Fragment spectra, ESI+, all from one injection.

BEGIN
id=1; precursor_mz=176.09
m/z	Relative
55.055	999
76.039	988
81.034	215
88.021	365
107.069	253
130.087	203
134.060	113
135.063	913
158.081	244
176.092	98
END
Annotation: By mass alone: 158.081 C7H12NO3+, 76.039 C2H6NO2+. Elutes at 479 s.

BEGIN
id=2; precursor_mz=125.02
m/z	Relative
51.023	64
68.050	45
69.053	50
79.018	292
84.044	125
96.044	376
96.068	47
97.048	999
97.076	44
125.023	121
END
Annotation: Not annotated. Elutes at 480 s.

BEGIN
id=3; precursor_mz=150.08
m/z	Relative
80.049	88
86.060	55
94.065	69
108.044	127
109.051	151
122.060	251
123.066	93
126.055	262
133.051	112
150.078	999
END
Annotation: By mass alone: 122.060 C7H8NO+, 108.044 C6H6NO+, 94.065 C6H8N+, 80.049 C5H6N+. Elutes at 480 s.

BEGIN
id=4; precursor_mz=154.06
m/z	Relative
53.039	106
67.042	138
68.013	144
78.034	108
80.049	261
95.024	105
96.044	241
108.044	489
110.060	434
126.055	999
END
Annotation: By mass alone: 110.060 C6H8NO+, 108.044 C6H6NO+, 96.044 C5H6NO+, 95.024 C4H3N2O+, 80.049 C5H6N+, 78.034 C5H4N+, 68.013 C3H2NO+. Elutes at 481 s.

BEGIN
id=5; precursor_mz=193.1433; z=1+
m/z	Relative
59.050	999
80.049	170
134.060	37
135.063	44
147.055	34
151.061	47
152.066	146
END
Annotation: By mass alone: 80.049 C5H6N+, 59.050 C3H7O+. Elutes at 481 s.

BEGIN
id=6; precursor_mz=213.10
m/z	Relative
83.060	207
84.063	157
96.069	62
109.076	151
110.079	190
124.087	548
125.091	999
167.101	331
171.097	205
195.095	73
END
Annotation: By mass alone: 124.087 C6H10N3+, 109.076 C6H9N2+, 83.060 C4H7N2+. Elutes at 481 s.

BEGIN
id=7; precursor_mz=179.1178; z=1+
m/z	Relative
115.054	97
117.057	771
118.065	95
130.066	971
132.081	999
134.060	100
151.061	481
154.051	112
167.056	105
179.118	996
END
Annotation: By mass alone: 132.081 C9H10N+, 118.065 C8H8N+. Elutes at 482 s.

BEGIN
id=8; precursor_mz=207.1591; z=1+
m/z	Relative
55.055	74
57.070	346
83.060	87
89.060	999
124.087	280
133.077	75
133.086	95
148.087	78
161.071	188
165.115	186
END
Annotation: By mass alone: 148.087 C8H10N3+, 133.086 C6H13O3+, 124.087 C6H10N3+, 89.060 C4H9O2+, 83.060 C4H7N2+, 57.070 C4H9+. Elutes at 482 s.

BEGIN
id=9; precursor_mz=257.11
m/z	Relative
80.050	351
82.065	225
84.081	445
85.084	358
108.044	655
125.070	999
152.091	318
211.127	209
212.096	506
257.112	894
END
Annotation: By mass alone: 84.081 C5H10N+, 82.065 C5H8N+, 80.050 C5H6N+. Elutes at 482 s.

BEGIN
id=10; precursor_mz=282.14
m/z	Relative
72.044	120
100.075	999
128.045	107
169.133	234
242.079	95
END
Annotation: By mass alone: 72.044 C3H6NO+. Elutes at 483 s.

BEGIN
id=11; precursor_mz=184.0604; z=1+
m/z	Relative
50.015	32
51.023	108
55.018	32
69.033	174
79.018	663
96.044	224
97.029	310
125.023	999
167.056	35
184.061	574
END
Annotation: By mass alone: 97.029 C5H5O2+, 96.044 C5H6NO+, 79.018 C5H3O+, 69.033 C4H5O+, 51.023 C4H3+. Elutes at 483 s.

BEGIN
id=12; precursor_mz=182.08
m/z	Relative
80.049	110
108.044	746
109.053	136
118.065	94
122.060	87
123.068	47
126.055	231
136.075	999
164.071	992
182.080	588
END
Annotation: By mass alone: 136.075 C8H10NO+, 126.055 C6H8NO2+, 122.060 C7H8NO+, 118.065 C8H8N+, 108.044 C6H6NO+, 80.049 C5H6N+. Elutes at 483 s.

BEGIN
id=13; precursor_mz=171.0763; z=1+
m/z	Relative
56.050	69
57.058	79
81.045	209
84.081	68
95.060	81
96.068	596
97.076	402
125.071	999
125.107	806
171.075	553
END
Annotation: By mass alone: 125.071 C6H9N2O+, 97.076 C5H9N2+, 95.060 C5H7N2+, 84.081 C5H10N+, 81.045 C4H5N2+, 56.050 C3H6N+. Elutes at 483 s.

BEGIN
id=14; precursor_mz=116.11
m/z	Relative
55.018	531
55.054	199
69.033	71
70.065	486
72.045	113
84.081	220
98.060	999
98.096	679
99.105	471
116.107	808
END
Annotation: No annotation. Elutes at 484 s.

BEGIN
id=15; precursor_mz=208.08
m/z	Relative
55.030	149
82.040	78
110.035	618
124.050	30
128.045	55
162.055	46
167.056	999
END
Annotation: Reads as siloxane background ion. (p = 0.95). Elutes at 484 s.

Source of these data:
Organism: Homo sapiens
Instrument: Q Exactive
Sample metadata: smoking: ExSmoker; clinical group: resistant hypertension patients; extract: chloroform/methanol/water (1:3:1); material: urine; method: pHILIC, Q Exactive, positive mode MS/MS
Study: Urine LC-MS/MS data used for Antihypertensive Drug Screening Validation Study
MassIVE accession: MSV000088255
